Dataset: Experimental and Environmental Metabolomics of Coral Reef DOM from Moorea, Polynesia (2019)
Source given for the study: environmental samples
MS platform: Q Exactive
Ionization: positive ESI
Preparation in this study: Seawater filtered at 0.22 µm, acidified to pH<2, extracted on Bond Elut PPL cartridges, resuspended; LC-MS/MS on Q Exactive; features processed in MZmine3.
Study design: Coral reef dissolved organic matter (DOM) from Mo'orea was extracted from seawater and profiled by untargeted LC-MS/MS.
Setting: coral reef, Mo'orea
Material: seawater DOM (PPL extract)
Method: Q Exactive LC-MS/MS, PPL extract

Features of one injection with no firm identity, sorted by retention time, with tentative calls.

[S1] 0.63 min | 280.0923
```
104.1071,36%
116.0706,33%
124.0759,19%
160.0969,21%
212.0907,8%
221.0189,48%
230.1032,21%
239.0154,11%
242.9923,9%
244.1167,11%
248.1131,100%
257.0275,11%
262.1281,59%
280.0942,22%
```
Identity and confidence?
Mass differences fit C3H9N to 221.0189. Tentative composition C8H20NNaO6P+.

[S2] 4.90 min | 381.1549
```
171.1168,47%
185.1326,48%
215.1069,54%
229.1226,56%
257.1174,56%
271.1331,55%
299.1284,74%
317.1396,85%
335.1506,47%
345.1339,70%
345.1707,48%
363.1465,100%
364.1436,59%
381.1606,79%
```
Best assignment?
Mass differences fit 2 H2O to 345.1339, CH2O2 to 335.1506, CH2O2 + H2O to 317.1396. Ion C19H25O8+, likely [M+H]+ of C19H24O8; structure open. Confidence 0.94.

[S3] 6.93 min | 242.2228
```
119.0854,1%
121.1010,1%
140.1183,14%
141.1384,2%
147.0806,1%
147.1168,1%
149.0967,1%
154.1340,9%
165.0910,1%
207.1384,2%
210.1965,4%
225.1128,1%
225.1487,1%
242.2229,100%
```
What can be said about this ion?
Mass differences fit CH4O to 210.1965. Ion C13H28N3O+, likely [M+H]+ of C13H27N3O; structure open. Confidence 0.84.

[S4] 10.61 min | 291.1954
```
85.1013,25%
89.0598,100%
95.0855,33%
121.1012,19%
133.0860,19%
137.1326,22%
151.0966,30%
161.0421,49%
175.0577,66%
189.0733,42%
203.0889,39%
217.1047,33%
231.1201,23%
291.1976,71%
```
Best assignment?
Ion C18H27O3+, likely [M+H]+ of C18H26O3; structure open. Confidence 0.86.

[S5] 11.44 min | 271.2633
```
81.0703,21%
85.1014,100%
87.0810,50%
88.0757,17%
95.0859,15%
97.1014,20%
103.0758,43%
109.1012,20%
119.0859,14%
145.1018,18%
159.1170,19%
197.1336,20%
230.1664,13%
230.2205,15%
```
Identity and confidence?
Ion C17H35O2+, likely [M+H]+ of C17H34O2; structure open. Likely class: Fatty Acyls. Confidence 0.82.

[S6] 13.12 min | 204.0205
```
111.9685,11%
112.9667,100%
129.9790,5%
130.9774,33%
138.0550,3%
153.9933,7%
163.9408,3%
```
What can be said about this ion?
Likely inorganic or metal-containing ion. Confidence 0.80.
